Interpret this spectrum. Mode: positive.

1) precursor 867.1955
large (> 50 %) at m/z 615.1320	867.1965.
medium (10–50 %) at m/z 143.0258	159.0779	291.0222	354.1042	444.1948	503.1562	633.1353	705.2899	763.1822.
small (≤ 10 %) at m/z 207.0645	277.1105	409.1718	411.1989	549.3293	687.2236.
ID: Tentatively CC(=O)OCC1=CC(O)C2C(C(=O)OC3C(OC4OC=C5C(=O)OC6C=C(COC(C)=O)C4C56)OC(CO)C(O)C3O)=COC(OC3OC(CO)C(O)C(O)C3O)C12 or a related isomer (C36H44O22, [M+K]+). This ion alone may not settle the call. (p = 0.51). tR 4.4 min.
Peaks: 143.0258 C8H8K+; 207.0645 C11H11O4+; 411.1989 C21H31O8+; 444.1948 C21H32O10+•; 503.1562 C18H31O16+; 687.2236 C34H39O15+ (loss of C2H5KO7); 763.1822 C33H40KO18+ (loss of C3H4O4); 867.1965 C36H44KO22+ precursor

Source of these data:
Organism or sample type: Oldenlandia diffusa
Acquired on: 6545 Q-TOF LC/MS
Study design: Herbal medicine extract of Oldenlandia diffusa (BHSSC) was prepared with 50% ethanol and profiled by LC-Q-TOF in positive ion mode. Five replicate data-dependent acquisition runs are provided with no comparison groups.
Preparation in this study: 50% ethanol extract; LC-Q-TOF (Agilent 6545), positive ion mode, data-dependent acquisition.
Extract: 50% ethanol
Material: herbal medicine (traditional Chinese medicine) extract
Title: TCM BHSSC 50% EtOH extract Positive ion data
